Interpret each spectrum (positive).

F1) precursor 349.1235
ions = [(69.0345, 100, "C4H5O+"), (77.0067, 2), (86.0609, 39, "C4H8NO+"), (112.0399, 2), (118.0325, 24, "C4H8NOS+"), (120.0672, 2), (130.0502, 23, "C5H8NO3+"), (144.0121, 2), (150.0374, 13, "C8H8NS+"), (152.0530, 29, "C8H10NS+"), (162.0219, 19, "C5H8NO3S+"), (178.0685, 6, "C10H12NS+"), (188.1070, 14, "C12H14NO+"), (190.0325, 6, "C10H8NOS+"), (190.0679, 2), (203.0404, 2), (218.0285, 6, "C11H8NO2S+"), (218.0634, 42, "C12H12NOS+"), (220.0791, 25, "C12H14NOS+"), (221.0757, 2), (237.1061, 11, "C12H17N2OS+"), (245.1110, 3), (250.0177, 2), (263.0855, 6, "C13H15N2O2S+ (loss of C4H6O2)"), (281.0973, 2), (289.1019, 2), (303.0809, 7, "C15H15N2O3S+ (loss of C2H6O)"), (331.1096, 2)]
Interpretation: Ion C17H21N2O4S+, likely [M+H]+ of C17H20N2O4S; structure open. It comes off at 44.7 min.

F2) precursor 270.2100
ions = [(67.0553, 2), (81.0708, 6, "C6H9+"), (83.0499, 7, "C5H7O+"), (83.0864, 6, "C6H11+"), (85.0653, 2), (93.0706, 5, "C7H9+"), (95.0862, 6, "C7H11+"), (107.0859, 2), (109.1017, 2), (119.0855, 3), (133.1009, 2), (135.1170, 2), (149.1326, 3), (153.1275, 3), (161.0969, 2), (175.1483, 8, "C13H19+ (loss of C2H9NO3)"), (189.1640, 7, "C14H21+ (loss of CH7NO3)"), (193.1592, 8, "C13H21O+ (loss of C2H7NO2)"), (198.1854, 90, "C12H24NO+ (loss of C3H4O2)"), (210.1852, 6, "C13H24NO+ (loss of C2H4O2)"), (217.1587, 2), (224.2007, 15, "C14H26NO+ (loss of CH2O2)"), (225.1853, 15, "C14H25O2+ (loss of CH3NO)"), (234.1846, 3), (235.1698, 7, "C15H23O2+ (loss of H2O + NH3)"), (252.1963, 18, "C15H26NO2+ (loss of H2O)"), (253.1803, 18, "C15H25O3+ (loss of NH3)"), (270.2065, 100, "C15H28NO3+ (precursor)")]
Interpretation: Ion formula probably C15H28NO3+. It comes off at 44.6 min.

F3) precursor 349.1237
ions = [(60.9963, 2), (69.0345, 100, "C4H5O+"), (77.0066, 2), (86.0608, 38, "C4H8NO+"), (92.9821, 2), (99.9402, 2), (118.0326, 26, "C4H8NOS+"), (125.9907, 2), (130.0502, 22, "C5H8NO3+"), (144.0116, 2), (150.0373, 16, "C8H8NS+"), (152.0531, 28, "C8H10NS+"), (162.0222, 24, "C5H8NO3S+"), (178.0685, 5, "C10H12NS+"), (188.1074, 16, "C12H14NO+"), (190.0323, 4), (218.0300, 7), (218.0634, 46, "C12H12NOS+"), (220.0789, 26, "C12H14NOS+"), (237.1062, 5, "C12H17N2OS+"), (250.0164, 5, "C11H8NO4S+ (loss of C6H13N)"), (263.0852, 4), (263.1193, 3), (303.0794, 14, "C15H15N2O3S+ (loss of C2H6O)"), (303.1744, 2)]
Interpretation: Ion C17H21N2O4S+, likely [M+H]+ of C17H20N2O4S; structure open. It comes off at 44.7 min.

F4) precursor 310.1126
ions = [(71.0501, 31, "C4H7O+"), (119.0731, 2), (123.1451, 1), (141.0052, 1), (150.0373, 100, "C8H8NS+"), (153.1266, 1), (192.2475, 1), (220.0792, 6, "C12H14NOS+ (loss of C3H6O3)"), (222.0939, 1), (231.2598, 1), (232.1724, 1), (236.1640, 2), (240.0691, 18, "C11H14NO3S+ (loss of C4H6O)"), (250.1812, 1), (310.1110, 7, "C15H20NO4S+ (precursor)")]
Interpretation: Ion formula probably C15H20NO4S+. It comes off at 44.6 min.

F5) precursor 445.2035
ions = [(76.0224, 7, "C2H6NS+"), (91.0583, 2), (118.0327, 13, "C4H8NOS+"), (167.0559, 1), (167.1441, 1), (169.8312, 1), (236.1637, 3), (264.1594, 2), (282.1698, 11, "C15H24NO4+"), (294.1521, 1), (312.1626, 1), (314.1435, 1), (321.1624, 14, "C17H25N2O2S+"), (322.1470, 4), (339.1738, 100, "C17H27N2O3S+"), (340.1580, 11, "C17H26NO4S+"), (357.1839, 22), (359.0278, 4), (368.1518, 4), (381.1839, 19, "C19H29N2O4S+ (loss of CH2O2 + H2O)"), (399.1959, 2), (403.1911, 1)]
Interpretation: Ion formula probably C20H33N2O7S+. It comes off at 44.6 min.

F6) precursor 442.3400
ions = [(57.0346, 6, "C3H5O+"), (59.0502, 100, "C3H7O+"), (87.0862, 1), (89.8656, 1), (99.0811, 1), (117.0915, 31, "C6H13O2+"), (122.9177, 1), (126.1705, 1), (175.1336, 5, "C9H19O3+"), (177.0668, 5), (318.2065, 2), (334.2017, 7), (339.2454, 1), (345.8109, 1), (382.2498, 11), (410.2448, 21), (424.2597, 5), (425.2444, 1)]
Interpretation: [M+NH4]+ of C21H44O8, probably PPG (7), CC(O)COC(C)COC(C)COC(C)COC(C)COC(C)COC(C)CO. It comes off at 44.7 min.
Candidates for C21H44O8 [M+NH4]+, with the chance of each: PPG (7), CC(O)COC(C)COC(C)COC(C)COC(C)COC(C)COC(C)CO 0.78 | other 0.22

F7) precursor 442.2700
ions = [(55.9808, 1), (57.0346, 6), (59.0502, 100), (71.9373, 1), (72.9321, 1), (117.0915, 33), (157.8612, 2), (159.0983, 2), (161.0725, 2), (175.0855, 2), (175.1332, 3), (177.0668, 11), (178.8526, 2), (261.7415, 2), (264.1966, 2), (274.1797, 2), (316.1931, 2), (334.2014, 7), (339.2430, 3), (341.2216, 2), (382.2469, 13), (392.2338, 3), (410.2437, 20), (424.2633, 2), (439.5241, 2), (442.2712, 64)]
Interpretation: Mass differences fit CH4O to 410.2437, C2H4O2 to 382.2469. By mass alone: 117.0915 C6H13O2+, 59.0502 C3H7O+, 57.0346 C3H5O+. It comes off at 44.7 min.

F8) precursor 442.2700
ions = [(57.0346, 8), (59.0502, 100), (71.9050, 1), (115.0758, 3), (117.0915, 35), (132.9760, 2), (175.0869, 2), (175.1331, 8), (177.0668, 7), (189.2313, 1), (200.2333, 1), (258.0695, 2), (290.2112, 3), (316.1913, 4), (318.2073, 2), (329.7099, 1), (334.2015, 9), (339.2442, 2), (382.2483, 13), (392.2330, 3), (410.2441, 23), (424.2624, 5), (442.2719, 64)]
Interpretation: Mass differences fit CH4O to 410.2441, C2H4O2 to 382.2483. By mass alone: 117.0915 C6H13O2+, 59.0502 C3H7O+, 57.0346 C3H5O+. Ranked ion formulas (unconfirmed): C25H36N3O4+ (score 0.17, explains 91%). It comes off at 44.7 min.

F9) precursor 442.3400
ions = [(57.0346, 7, "C3H5O+"), (59.0502, 100, "C3H7O+"), (99.0807, 1), (115.0756, 2), (117.0914, 33, "C6H13O2+"), (175.0869, 1), (175.1331, 8, "C9H19O3+"), (177.0665, 5), (186.1409, 1), (277.1162, 1), (287.8478, 1), (290.2130, 1), (334.2013, 5), (339.2458, 1), (365.2198, 1), (374.0180, 1), (382.2473, 9), (392.2330, 1), (410.2437, 21), (422.9790, 1), (424.2611, 6)]
Interpretation: [M+NH4]+ of C21H44O8, probably PPG (7), CC(O)COC(C)COC(C)COC(C)COC(C)COC(C)COC(C)CO. It comes off at 44.7 min.
Candidates for C21H44O8 [M+NH4]+, with the chance of each: PPG (7), CC(O)COC(C)COC(C)COC(C)COC(C)COC(C)COC(C)CO 0.77 | other 0.23

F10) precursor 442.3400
ions = [(52.9930, 1), (57.0346, 5, "C3H5O+"), (59.0502, 100, "C3H7O+"), (69.9631, 1), (69.9669, 1), (110.8537, 1), (115.0760, 1), (117.0915, 33, "C6H13O2+"), (175.1331, 6, "C9H19O3+"), (177.0662, 7), (256.0652, 1), (264.1976, 1), (290.2107, 1), (304.2250, 1), (316.1917, 1), (334.2015, 6), (339.2404, 1), (364.2386, 2), (382.2498, 9), (392.2328, 2), (401.2448, 1), (410.2448, 17), (424.2588, 6)]
Interpretation: [M+NH4]+ of C21H44O8, probably PPG (7), CC(O)COC(C)COC(C)COC(C)COC(C)COC(C)COC(C)CO. Likely class: Organooxygen compounds. A better scan would help confirm this. It comes off at 44.7 min.
Candidates for C21H44O8 [M+NH4]+, with the chance of each: PPG (7), CC(O)COC(C)COC(C)COC(C)COC(C)COC(C)COC(C)CO 0.81 | other 0.19

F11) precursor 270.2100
ions = [(81.0707, 28, "C6H9+"), (83.0501, 42, "C5H7O+"), (83.0863, 20, "C6H11+"), (93.0705, 10, "C7H9+"), (95.0862, 49, "C7H11+"), (97.1017, 8, "C7H13+"), (100.0398, 11, "C4H6NO2+"), (109.1020, 19, "C8H13+"), (111.0444, 12, "C6H7O2+"), (119.0863, 23, "C9H11+"), (121.1019, 10, "C9H13+"), (133.1015, 19, "C10H13+"), (135.1172, 12, "C10H15+"), (141.1269, 8, "C9H17O+"), (175.1483, 63, "C13H19+ (loss of C2H9NO3)"), (189.1644, 28, "C14H21+ (loss of CH7NO3)"), (193.1589, 43, "C13H21O+ (loss of C2H7NO2)"), (198.1846, 38), (209.1898, 10, "C14H25O+ (loss of CH3NO2)"), (210.1863, 42, "C13H24NO+ (loss of C2H4O2)"), (217.1596, 18, "C15H21O+ (loss of 2 H2O + NH3)"), (224.2021, 24, "C14H26NO+ (loss of CH2O2)"), (225.1851, 83, "C14H25O2+ (loss of CH3NO)"), (234.1857, 12, "C15H24NO+ (loss of 2 H2O)"), (235.1696, 31, "C15H23O2+ (loss of H2O + NH3)"), (252.1956, 45, "C15H26NO2+ (loss of H2O)"), (253.1799, 100, "C15H25O3+ (loss of NH3)"), (270.2066, 60, "C15H28NO3+ (precursor)")]
Interpretation: Ion formula probably C15H28NO3+. It comes off at 44.7 min.

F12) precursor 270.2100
ions = [(69.0712, 7), (81.0711, 26), (83.0498, 40, "C5H7O+"), (83.0867, 20, "C6H11+"), (93.0709, 8, "C7H9+"), (95.0864, 40, "C7H11+"), (100.0401, 8, "C4H6NO2+"), (109.1019, 20, "C8H13+"), (119.0862, 19, "C9H11+"), (121.0654, 7, "C8H9O+"), (121.1019, 11, "C9H13+"), (133.1021, 27, "C10H13+"), (135.1176, 8, "C10H15+"), (175.1480, 61, "C13H19+ (loss of C2H9NO3)"), (189.1649, 31, "C14H21+ (loss of CH7NO3)"), (193.1590, 54, "C13H21O+ (loss of C2H7NO2)"), (198.1858, 87, "C12H24NO+ (loss of C3H4O2)"), (207.1756, 9, "C14H23O+ (loss of CH5NO2)"), (209.1916, 10, "C14H25O+ (loss of CH3NO2)"), (210.1863, 31, "C13H24NO+ (loss of C2H4O2)"), (217.1594, 10, "C15H21O+ (loss of 2 H2O + NH3)"), (224.2019, 9, "C14H26NO+ (loss of CH2O2)"), (225.1852, 65, "C14H25O2+ (loss of CH3NO)"), (234.1851, 10, "C15H24NO+ (loss of 2 H2O)"), (235.1700, 34, "C15H23O2+ (loss of H2O + NH3)"), (252.1961, 51, "C15H26NO2+ (loss of H2O)"), (253.1799, 82, "C15H25O3+ (loss of NH3)"), (270.2061, 100, "C15H28NO3+ (precursor)")]
Interpretation: Ion formula probably C15H28NO3+. It comes off at 44.7 min.

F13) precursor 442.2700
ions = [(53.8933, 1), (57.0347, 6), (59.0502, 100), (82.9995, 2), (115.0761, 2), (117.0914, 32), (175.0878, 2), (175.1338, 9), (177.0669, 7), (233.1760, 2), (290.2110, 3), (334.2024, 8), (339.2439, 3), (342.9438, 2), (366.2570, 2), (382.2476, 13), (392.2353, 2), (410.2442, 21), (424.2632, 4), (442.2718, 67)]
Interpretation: Mass differences fit CH4O to 410.2442, C2H4O2 to 382.2476. By mass alone: 117.0914 C6H13O2+, 59.0502 C3H7O+. Ranked ion formulas (unconfirmed): C23H37N3NaO4+ (score 0.09, explains 84%); C25H36N3O4+ (score 0.09, explains 80%). It comes off at 44.6 min.

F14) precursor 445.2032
ions = [(76.0226, 9, "C2H6NS+"), (91.0581, 2), (118.0329, 10, "C4H8NOS+"), (138.0806, 1), (169.8259, 1), (221.0894, 1), (236.1659, 2), (238.1291, 1), (264.1575, 1), (282.1699, 13, "C15H24NO4+"), (298.1489, 2), (321.1628, 15, "C17H25N2O2S+"), (322.1439, 5), (327.8830, 1), (339.1734, 100, "C17H27N2O3S+"), (340.1579, 7, "C17H26NO4S+"), (357.1841, 17, "C17H29N2O4S+ (loss of C3H4O3)"), (359.0298, 4), (368.1523, 5, "C18H26NO5S+ (loss of C2H7NO2)"), (381.1843, 19, "C19H29N2O4S+ (loss of CH2O2 + H2O)"), (399.1927, 2)]
Interpretation: Ion formula probably C20H33N2O7S+. It comes off at 44.7 min.

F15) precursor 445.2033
ions = [(76.0224, 9, "C2H6NS+"), (83.8726, 1), (91.0581, 2), (100.9581, 1), (118.0322, 10, "C4H8NOS+"), (167.0562, 2), (236.1647, 2), (282.1701, 11, "C15H24NO4+"), (312.1633, 2), (314.1434, 2), (321.1632, 12, "C17H25N2O2S+"), (322.1494, 2), (339.1736, 100, "C17H27N2O3S+"), (340.1573, 10), (357.1834, 18), (359.0292, 8), (368.1526, 3), (381.1841, 20, "C19H29N2O4S+ (loss of CH2O2 + H2O)"), (399.1940, 2), (403.1859, 2)]
Interpretation: Ion formula probably C20H33N2O7S+. It comes off at 44.7 min.

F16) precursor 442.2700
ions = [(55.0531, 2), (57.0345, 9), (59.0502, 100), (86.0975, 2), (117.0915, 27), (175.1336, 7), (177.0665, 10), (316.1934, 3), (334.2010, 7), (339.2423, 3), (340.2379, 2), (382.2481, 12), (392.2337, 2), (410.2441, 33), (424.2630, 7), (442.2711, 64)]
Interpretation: Mass differences fit CH4O to 410.2441, C2H4O2 to 382.2481. By mass alone: 117.0915 C6H13O2+, 59.0502 C3H7O+, 57.0345 C3H5O+. Ranked ion formulas (unconfirmed): C25H36N3O4+ (score 0.19, explains 97%). It comes off at 44.7 min.

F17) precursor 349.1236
ions = [(69.0345, 100, "C4H5O+"), (77.0060, 2), (86.0608, 30, "C4H8NO+"), (112.0402, 3), (118.0326, 27, "C4H8NOS+"), (130.0502, 26, "C5H8NO3+"), (150.0370, 15, "C8H8NS+"), (152.0531, 30, "C8H10NS+"), (162.0220, 23, "C5H8NO3S+"), (176.0532, 2), (178.0690, 7, "C10H12NS+"), (188.1069, 12, "C12H14NO+"), (190.0327, 8, "C10H8NOS+"), (190.0681, 2), (218.0282, 3), (218.0631, 44, "C12H12NOS+"), (220.0786, 24, "C12H14NOS+"), (221.0746, 9, "C11H13N2OS+"), (237.1062, 12, "C12H17N2OS+"), (245.1115, 2), (246.0974, 2), (250.0170, 3), (263.0854, 3), (263.1200, 2), (278.9476, 2), (289.1005, 4), (303.0810, 9, "C15H15N2O3S+ (loss of C2H6O)"), (317.3922, 2)]
Interpretation: Ion C17H21N2O4S+, likely [M+H]+ of C17H20N2O4S; structure open. It comes off at 44.7 min.

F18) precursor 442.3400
ions = [(57.0345, 7, "C3H5O+"), (59.0502, 100, "C3H7O+"), (115.0760, 1), (117.0915, 31, "C6H13O2+"), (143.0119, 1), (175.0869, 1), (175.1332, 7, "C9H19O3+"), (177.0662, 7), (246.1866, 1), (258.2813, 1), (262.1457, 1), (316.1909, 1), (334.2010, 6), (339.2451, 2), (382.2496, 10), (392.2315, 1), (396.0923, 1), (410.2444, 15), (424.2582, 5)]
Interpretation: [M+NH4]+ of C21H44O8, probably PPG (7), CC(O)COC(C)COC(C)COC(C)COC(C)COC(C)COC(C)CO. Likely class: Organooxygen compounds. It comes off at 44.6 min.
Candidates for C21H44O8 [M+NH4]+, with the chance of each: PPG (7), CC(O)COC(C)COC(C)COC(C)COC(C)COC(C)COC(C)CO 0.84 | other 0.16

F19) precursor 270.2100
ions = [(67.0552, 4, "C5H7+"), (69.0709, 3), (81.0707, 5, "C6H9+"), (83.0499, 16, "C5H7O+"), (83.0864, 5, "C6H11+"), (95.0863, 19, "C7H11+"), (97.1015, 3), (100.0400, 4, "C4H6NO2+"), (109.1015, 5, "C8H13+"), (119.0859, 3, "C9H11+"), (121.0651, 3), (121.1016, 4, "C9H13+"), (133.1015, 4, "C10H13+"), (135.1174, 4, "C10H15+"), (147.1163, 3), (175.1483, 26, "C13H19+ (loss of C2H9NO3)"), (189.1639, 10, "C14H21+ (loss of CH7NO3)"), (193.1597, 20, "C13H21O+ (loss of C2H7NO2)"), (198.1854, 86, "C12H24NO+ (loss of C3H4O2)"), (209.1900, 5, "C14H25O+ (loss of CH3NO2)"), (210.1853, 11, "C13H24NO+ (loss of C2H4O2)"), (217.1584, 5, "C15H21O+ (loss of 2 H2O + NH3)"), (224.2013, 11, "C14H26NO+ (loss of CH2O2)"), (225.1852, 30, "C14H25O2+ (loss of CH3NO)"), (235.1692, 13, "C15H23O2+ (loss of H2O + NH3)"), (252.1960, 34, "C15H26NO2+ (loss of H2O)"), (253.1803, 35, "C15H25O3+ (loss of NH3)"), (270.2064, 100, "C15H28NO3+ (precursor)")]
Interpretation: Ion formula probably C15H28NO3+. It comes off at 44.7 min.

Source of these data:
Organism: Streptomyces coelicolor
Mass spectrometer: Diones UltiMate 3000
Preparation in this study: Crude extracts of Streptomyces coelicolor analysed by UPLC-MS/MS on a Dionex UltiMate 3000 system.
Study: Streptomyces data August 2019
Tags: Streptomyces
